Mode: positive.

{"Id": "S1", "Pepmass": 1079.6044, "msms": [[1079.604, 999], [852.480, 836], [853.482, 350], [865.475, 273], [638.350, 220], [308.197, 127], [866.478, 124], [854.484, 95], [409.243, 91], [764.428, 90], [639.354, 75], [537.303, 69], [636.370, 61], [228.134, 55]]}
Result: Tentatively CCC(C)C(NC(=O)C(N)CC(N)=O)C(=O)N1CCCC1C(=O)N1CCCC1C(=O)NC(CC(C)C)C(=O)NC(C(=O)NC(CCC(N)=O)C(=O)NC(C(=O)N1CCCC1C(=O)NC(C(=O)O)C(C)C)C(C)O)C(C)O or a related isomer (C49H82N12O15, [M+H]+). Eluted at 247 s.
Structure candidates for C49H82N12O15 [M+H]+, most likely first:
0.34 CCC(C)C(NC(=O)C(N)CC(N)=O)C(=O)N1CCCC1C(=O)N1CCCC1C(=O)NC(CC(C)C)C(=O)NC(C(=O)NC(CCC(N)=O)C(=O)NC(C(=O)N1CCCC1C(=O)NC(C(=O)O)C(C)C)C(C)O)C(C)O
0.03 CC(C)CC(NC(=O)C1CCCN1C(=O)C1CCCN1C(=O)C(CC(C)C)NC(=O)C(N)CC(N)=O)C(=O)NC(C(=O)NC(CCC(N)=O)C(=O)NC(C(=O)N1CCCC1C(=O)NC(C(=O)O)C(C)C)C(C)O)C(C)O (in silico)
0.63 not listed

{"Id": "S2", "Pepmass": 463.2903, "msms": [[226.118, 999, "C10H16N3O3+"], [339.203, 440], [129.101, 208, "C6H13N2O+"], [198.121, 195, "C9H16N3O2+"], [183.150, 181, "C10H19N2O+"], [110.071, 166, "C5H8N3+"], [197.130, 144], [86.096, 137, "C5H12N+"], [116.071, 137, "C5H10NO2+"], [453.282, 132], [115.086, 124, "C5H11N2O+"], [227.121, 123], [136.075, 108, "C8H10NO+"], [118.086, 103, "C5H12NO2+"]]}
Result: Best ion formula, uncertain: C24H39N4O5+. The call may need more than this one scan. Eluted at 247 s.

{"Id": "S3", "Pepmass": 751.3647, "msms": [[489.235, 999], [751.365, 970, "C38H51N6O10+ (precursor)"], [263.139, 760, "C14H19N2O3+"], [326.171, 544], [261.123, 492, "C14H17N2O3+"], [233.128, 310, "C13H17N2O2+"], [360.192, 279], [490.238, 269], [197.128, 256, "C10H17N2O2+"], [166.086, 220, "C9H12NO2+"], [169.133, 199, "C9H17N2O+"], [461.239, 197], [209.092, 136, "C10H13N2O3+"], [343.197, 135]]}
Result: [M+H]+ of C38H50N6O10; probably CC(C)C(NC(=O)C1CCCN1C(=O)C(N)Cc1ccc(O)cc1)C(=O)NC(CCC(=O)O)C(=O)N1CCCC1C(=O)NC(Cc1ccccc1)C(=O)O or a near isomer. Class: Carboxylic acids and derivatives. Eluted at 252 s.
Structure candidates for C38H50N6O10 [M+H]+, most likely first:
0.78 CC(C)C(NC(=O)C1CCCN1C(=O)C(N)Cc1ccc(O)cc1)C(=O)NC(CCC(=O)O)C(=O)N1CCCC1C(=O)NC(Cc1ccccc1)C(=O)O
0.22 not listed

{"Id": "S4", "Pepmass": 627.3497, "msms": [[383.229, 999], [229.154, 844, "C11H21N2O3+"], [286.176, 393], [384.232, 218], [217.133, 203, "C13H17N2O+"], [627.350, 202, "C32H47N6O7+ (precursor)"], [155.081, 199, "C7H11N2O2+"], [245.128, 165, "C14H17N2O2+"], [230.157, 104], [530.297, 96], [337.224, 65], [287.179, 55], [399.203, 50, "C21H27N4O4+"], [270.145, 48]]}
Result: [M+H]+ of C32H46N6O7; probably Isoleucine, L-prolyl-phenylalanyl-prolylglycyl-prolyl-, CCC(C)C(NC(=O)C1CCCN1C(=O)CNC(=O)C1CCCN1C(=O)C(Cc1ccccc1)NC(=O)C1CCCN1)C(=O)O or a near isomer. Eluted at 254 s.
Structure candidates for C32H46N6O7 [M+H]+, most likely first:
0.71 Isoleucine, L-prolyl-phenylalanyl-prolylglycyl-prolyl-, CCC(C)C(NC(=O)C1CCCN1C(=O)CNC(=O)C1CCCN1C(=O)C(Cc1ccccc1)NC(=O)C1CCCN1)C(=O)O
0.03 CC(C)CC(NC(=O)C1CCCN1C(=O)CNC(=O)C1CCCN1C(=O)C(Cc1ccccc1)NC(=O)C1CCCN1)C(=O)O (in silico)
0.26 not listed

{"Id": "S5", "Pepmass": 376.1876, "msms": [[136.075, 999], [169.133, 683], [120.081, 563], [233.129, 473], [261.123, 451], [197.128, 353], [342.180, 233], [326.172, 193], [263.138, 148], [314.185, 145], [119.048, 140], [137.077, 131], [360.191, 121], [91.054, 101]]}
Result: Small ions: 120.081 C8H10N+, 91.054 C7H7+. Commonly read as 120.081 (phenylalanine immonium), though other structures fit. Eluted at 254 s.

{"Id": "S6", "Pepmass": 1008.5687, "msms": [[779.463, 999], [1008.567, 966, "C46H78N11O14+ (precursor)"], [680.396, 587], [780.465, 385], [567.312, 302], [681.397, 199], [468.244, 161], [230.112, 125], [581.328, 124], [438.269, 112], [339.201, 102], [781.469, 100], [652.398, 92], [226.118, 90, "C10H16N3O3+"]]}
Result: Tentatively CCC(C)C(NC(=O)C(CCC(=O)O)NC(=O)C(CC(C)C)NC(=O)C(CCC(N)=O)NC(=O)C1CCCN1C(=O)C(N)C(C)C)C(=O)NC(C(=O)N1CCCC1C(=O)NC(CC(N)=O)C(=O)O)C(C)C or a related isomer (C46H77N11O14, [M+H]+). Eluted at 255 s.
Structure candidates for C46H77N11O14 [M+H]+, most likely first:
0.64 CCC(C)C(NC(=O)C(CCC(=O)O)NC(=O)C(CC(C)C)NC(=O)C(CCC(N)=O)NC(=O)C1CCCN1C(=O)C(N)C(C)C)C(=O)NC(C(=O)N1CCCC1C(=O)NC(CC(N)=O)C(=O)O)C(C)C
0.36 not listed

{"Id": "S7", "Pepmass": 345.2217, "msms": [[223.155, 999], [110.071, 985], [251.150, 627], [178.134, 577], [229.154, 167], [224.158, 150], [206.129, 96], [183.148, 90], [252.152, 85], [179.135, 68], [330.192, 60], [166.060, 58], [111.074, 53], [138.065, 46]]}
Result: Probably not a sample metabolite as such: magnesium adduct ion, MgC13H34N2O5Na+. Eluted at 255 s.

{"Id": "S8", "Pepmass": 758.4070, "msms": [[344.182, 999], [588.302, 393], [227.102, 299], [345.185, 199], [217.133, 194, "C13H17N2O+"], [245.128, 145, "C14H17N2O2+"], [589.305, 144], [758.407, 121, "C37H56N7O10+ (precursor)"], [268.165, 113, "C13H22N3O3+"], [199.107, 93, "C9H15N2O3+"], [491.250, 85], [229.118, 59], [247.129, 53], [387.238, 50]]}
Result: Likely formula C37H55N7O10 ([M+H]+, ion C37H56N7O10+). Class: Carboxylic acids and derivatives. Eluted at 256 s.
Structure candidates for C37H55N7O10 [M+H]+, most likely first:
0.22 CC(NC(=O)C(N)C(C)C)C(=O)N1CCCC1C(=O)NC(Cc1ccccc1)C(=O)N1CCCC1C(=O)NC(CCC(=O)O)C(=O)NC(C(=O)O)C(C)C (in silico)
0.78 not listed

{"Id": "S9", "Pepmass": 689.4335, "msms": [[229.154, 999, "C11H21N2O3+"], [251.150, 450], [689.433, 386, "C34H57N8O7+ (precursor)"], [223.155, 369, "C11H19N4O+"], [439.292, 252], [461.287, 171], [230.158, 118], [211.144, 104, "C11H19N2O2+"], [110.071, 101, "C5H8N3+"], [183.149, 82, "C10H19N2O+"], [252.152, 70], [440.294, 65], [462.291, 49], [224.158, 43]]}
Result: Tentatively CC(C)CC(NC(=O)C1CCCN1C(=O)C(CC(C)C)NC(=O)C1CCCN1C(=O)C(CC(C)C)NC(=O)C(N)Cc1cnc[nH]1)C(=O)O or a related isomer (C34H56N8O7, [M+H]+). Eluted at 257 s.
Structure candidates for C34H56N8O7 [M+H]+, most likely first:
0.31 CC(C)CC(NC(=O)C1CCCN1C(=O)C(CC(C)C)NC(=O)C1CCCN1C(=O)C(CC(C)C)NC(=O)C(N)Cc1cnc[nH]1)C(=O)O
0.04 CC(C)CC(N)C(=O)NC(Cc1cnc[nH]1)C(=O)NC(CC(C)C)C(=O)N1CCCC1C(=O)NC(CC(C)C)C(=O)N1CCCC1C(=O)O
0.65 not listed

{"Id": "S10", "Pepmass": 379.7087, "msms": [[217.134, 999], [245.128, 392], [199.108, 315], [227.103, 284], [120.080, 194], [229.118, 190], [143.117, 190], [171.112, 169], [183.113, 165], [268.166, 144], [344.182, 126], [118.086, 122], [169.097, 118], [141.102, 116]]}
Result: Small ions: 120.080 C8H10N+, 118.086 C5H12NO2+. Commonly read as 120.080 (phenylalanine immonium), though other structures fit. Eluted at 258 s.

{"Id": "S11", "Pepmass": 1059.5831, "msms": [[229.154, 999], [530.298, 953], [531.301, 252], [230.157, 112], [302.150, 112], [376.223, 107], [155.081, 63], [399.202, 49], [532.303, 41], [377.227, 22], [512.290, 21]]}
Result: Ion formula C54H79N10O12+; adduct and structure open. Eluted at 261 s.

{"Id": "S12", "Pepmass": 765.4860, "msms": [[244.129, 999], [440.250, 294], [213.160, 187, "C11H21N2O2+"], [310.213, 127], [245.132, 110], [765.485, 101, "C37H65N8O9+ (precursor)"], [423.296, 98], [169.133, 91, "C9H17N2O+"], [326.244, 90], [522.366, 87], [441.254, 66], [197.128, 59, "C10H17N2O2+"], [185.165, 58, "C10H21N2O+"], [211.144, 55, "C11H19N2O2+"]]}
Result: Likely formula C37H64N8O9 ([M+H]+, ion C37H65N8O9+). Eluted at 261 s.

{"Id": "S13", "Pepmass": 829.4435, "msms": [[344.182, 999], [588.303, 488], [227.103, 225], [829.442, 199, "C40H61N8O11+ (precursor)"], [589.305, 160], [217.134, 158, "C13H17N2O+"], [345.185, 144], [245.128, 129], [659.339, 123], [486.273, 104], [491.249, 100], [339.203, 80], [458.276, 71], [316.167, 71]]}
Result: Likely formula C40H60N8O11 ([M+H]+, ion C40H61N8O11+). Eluted at 264 s.

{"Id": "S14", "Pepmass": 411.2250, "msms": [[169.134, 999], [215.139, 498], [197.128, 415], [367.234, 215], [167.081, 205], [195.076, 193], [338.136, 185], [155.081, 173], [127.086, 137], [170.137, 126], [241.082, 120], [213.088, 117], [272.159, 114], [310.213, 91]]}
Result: Neutral losses: CO2 to 367.234. Eluted at 265 s.

{"Id": "S15", "Pepmass": 797.4760, "msms": [[797.476, 999, "C37H65N8O11+ (precursor)"], [230.113, 695], [567.315, 523], [468.248, 353], [226.119, 326], [467.251, 320], [680.397, 280], [354.168, 279], [325.188, 277], [339.203, 247], [439.260, 230], [438.270, 229], [197.128, 186, "C10H17N2O2+"], [568.319, 153]]}
Result: Best ion formula, uncertain: C37H65N8O11+. Eluted at 267 s.

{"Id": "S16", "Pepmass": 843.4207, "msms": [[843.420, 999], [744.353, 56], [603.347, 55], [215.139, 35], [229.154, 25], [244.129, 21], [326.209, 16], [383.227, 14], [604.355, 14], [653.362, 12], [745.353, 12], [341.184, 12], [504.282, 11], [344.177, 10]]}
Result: Likely formula C38H60N8O12 ([M+Na]+, ion C38H60N8NaO12+). This ion alone may not settle the call. Eluted at 267 s.

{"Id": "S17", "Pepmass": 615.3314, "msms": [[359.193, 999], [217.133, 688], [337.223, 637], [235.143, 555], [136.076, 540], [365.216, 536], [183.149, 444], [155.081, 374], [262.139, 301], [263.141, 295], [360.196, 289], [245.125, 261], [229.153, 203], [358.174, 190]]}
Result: No confident match or formula. Eluted at 269 s.

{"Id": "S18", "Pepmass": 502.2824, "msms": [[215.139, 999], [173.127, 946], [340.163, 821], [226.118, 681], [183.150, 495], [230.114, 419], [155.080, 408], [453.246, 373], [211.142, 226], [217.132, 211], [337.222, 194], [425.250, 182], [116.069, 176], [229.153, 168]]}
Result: Small ions: 116.069 C5H10NO2+. Eluted at 272 s.

{"Id": "S19", "Pepmass": 639.3511, "msms": [[201.139, 999, "C13H17N2+"], [257.129, 953, "C15H17N2O2+"], [229.135, 671], [639.349, 480, "C33H47N6O7+ (precursor)"], [132.081, 336, "C9H10N+"], [395.230, 243], [411.203, 218, "C22H27N4O4+"], [258.131, 155], [202.142, 144], [542.301, 112], [230.138, 100], [167.081, 87, "C8H11N2O2+"], [310.213, 70], [396.232, 70]]}
Result: Likely formula C33H46N6O7 ([M+H]+, ion C33H47N6O7+). Eluted at 273 s.

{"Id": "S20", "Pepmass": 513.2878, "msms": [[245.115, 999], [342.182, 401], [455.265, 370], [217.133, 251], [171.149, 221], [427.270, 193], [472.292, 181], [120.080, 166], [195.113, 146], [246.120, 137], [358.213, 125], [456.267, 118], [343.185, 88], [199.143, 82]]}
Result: Small ions: 171.149 C9H19N2O+, 120.080 C8H10N+. Commonly read as 120.080 (phenylalanine immonium), though other structures fit. Eluted at 275 s.

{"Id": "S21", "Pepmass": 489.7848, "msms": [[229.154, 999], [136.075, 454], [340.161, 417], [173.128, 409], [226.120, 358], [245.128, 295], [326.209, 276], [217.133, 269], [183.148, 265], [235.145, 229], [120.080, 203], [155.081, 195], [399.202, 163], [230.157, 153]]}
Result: Small ions: 120.080 C8H10N+. Commonly read as 120.080 (phenylalanine immonium), though other structures fit. Eluted at 276 s.

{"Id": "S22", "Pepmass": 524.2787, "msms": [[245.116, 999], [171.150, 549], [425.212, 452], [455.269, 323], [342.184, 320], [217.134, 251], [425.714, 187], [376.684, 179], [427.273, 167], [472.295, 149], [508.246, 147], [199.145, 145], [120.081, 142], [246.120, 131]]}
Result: Small ions: 171.150 C9H19N2O+, 120.081 C8H10N+. Eluted at 277 s.

{"Id": "S23", "Pepmass": 1100.5699, "msms": [[1100.569, 999, "C55H78N11O13+ (precursor)"], [594.325, 839], [838.443, 291], [365.220, 269], [595.327, 245], [871.467, 147], [337.226, 142, "C22H29N2O+"], [839.446, 135], [609.340, 112], [230.115, 97], [872.470, 74], [366.223, 55], [360.193, 47], [596.331, 47]]}
Result: Ion formula C55H78N11O13+; adduct and structure open. Class: Carboxylic acids and derivatives. Eluted at 279 s.

{"Id": "S24", "Pepmass": 629.3644, "msms": [[328.224, 999], [183.149, 968, "C10H19N2O+"], [211.144, 786, "C11H19N2O2+"], [155.081, 593, "C7H11N2O2+"], [127.086, 242, "C6H11N2O+"], [284.139, 225, "C16H18N3O2+"], [231.170, 194, "C11H23N2O3+"], [329.226, 193], [399.203, 137, "C21H27N4O4+"], [217.134, 137, "C13H17N2O+"], [302.148, 127, "C16H20N3O3+"], [245.128, 117, "C14H17N2O2+"], [629.363, 114, "C32H49N6O7+ (precursor)"], [229.155, 112]]}
Result: Tentatively CCC(C)C(NC(=O)C1CCCN1C(=O)C(Cc1ccccc1)NC(=O)C1CCCN1C(=O)CN)C(=O)NC(C(=O)O)C(C)C or a related isomer (C32H48N6O7, [M+H]+). Eluted at 279 s.
Structure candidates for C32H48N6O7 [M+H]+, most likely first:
0.42 CCC(C)C(NC(=O)C1CCCN1C(=O)C(Cc1ccccc1)NC(=O)C1CCCN1C(=O)CN)C(=O)NC(C(=O)O)C(C)C
0.07 CC(C)CC(NC(=O)C1CCCN1C(=O)C(Cc1ccccc1)NC(=O)C1CCCN1C(=O)CN)C(=O)NC(C(=O)O)C(C)C (in silico)
0.51 not listed

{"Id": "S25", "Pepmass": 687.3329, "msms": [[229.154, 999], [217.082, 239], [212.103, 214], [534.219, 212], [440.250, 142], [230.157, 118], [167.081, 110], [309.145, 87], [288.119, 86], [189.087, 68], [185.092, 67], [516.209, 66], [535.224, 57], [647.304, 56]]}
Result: No annotation. Eluted at 282 s.

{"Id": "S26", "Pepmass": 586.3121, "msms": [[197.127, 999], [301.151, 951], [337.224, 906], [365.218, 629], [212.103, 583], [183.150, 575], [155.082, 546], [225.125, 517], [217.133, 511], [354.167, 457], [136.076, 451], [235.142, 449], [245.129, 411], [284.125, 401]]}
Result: No confident match or formula. Eluted at 284 s.

{"Id": "S27", "Pepmass": 790.4113, "msms": [[790.412, 999, "C41H56N7O9+ (precursor)"], [383.229, 989], [229.155, 657, "C11H21N2O3+"], [286.175, 238], [384.233, 213], [261.124, 203, "C14H17N2O3+"], [233.129, 192, "C13H17N2O2+"], [530.297, 175], [155.081, 103, "C7H11N2O2+"], [245.127, 99, "C14H17N2O2+"], [230.112, 85], [230.157, 83], [408.191, 81], [120.081, 77, "C8H10N+"]]}
Result: [M+H]+ of C41H55N7O9; probably CCC(C)C(NC(=O)C1CCCN1C(=O)CNC(=O)C1CCCN1C(=O)C(Cc1ccccc1)NC(=O)C1CCCN1C(=O)C(N)Cc1ccc(O)cc1)C(=O)O or a near isomer. Eluted at 284 s.
Structure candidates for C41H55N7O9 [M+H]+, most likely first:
0.71 CCC(C)C(NC(=O)C1CCCN1C(=O)CNC(=O)C1CCCN1C(=O)C(Cc1ccccc1)NC(=O)C1CCCN1C(=O)C(N)Cc1ccc(O)cc1)C(=O)O
0.29 not listed

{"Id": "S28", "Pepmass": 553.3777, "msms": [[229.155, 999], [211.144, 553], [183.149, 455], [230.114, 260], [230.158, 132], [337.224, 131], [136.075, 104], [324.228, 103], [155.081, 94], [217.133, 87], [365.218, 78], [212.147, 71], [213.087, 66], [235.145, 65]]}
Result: Likely formula C28H49N5O6 ([M+H]+, ion C28H50N5O6+). What was isolated is the M+1 isotope of that ion. Eluted at 286 s.

{"Id": "S29", "Pepmass": 871.4893, "msms": [[344.182, 999], [588.303, 589], [871.491, 327, "C43H67N8O11+ (precursor)"], [659.339, 206], [227.102, 201], [589.306, 180], [345.186, 163], [217.133, 149, "C13H17N2O+"], [245.128, 133, "C14H17N2O2+"], [528.318, 125], [213.160, 96, "C11H21N2O2+"], [491.252, 91], [660.344, 82], [316.165, 81, "C17H22N3O3+"]]}
Result: Likely formula C43H66N8O11 ([M+H]+, ion C43H67N8O11+). Eluted at 287 s.

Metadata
Species: Staphylococcus aureus
Acquired on: impact
Study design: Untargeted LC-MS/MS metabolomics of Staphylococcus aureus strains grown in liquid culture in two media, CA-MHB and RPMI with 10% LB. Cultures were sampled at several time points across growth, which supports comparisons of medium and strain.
This injection: strain: TCH1516; time: 0.5 h; method: positive polarity, MS2; medium: CA-MHB
Data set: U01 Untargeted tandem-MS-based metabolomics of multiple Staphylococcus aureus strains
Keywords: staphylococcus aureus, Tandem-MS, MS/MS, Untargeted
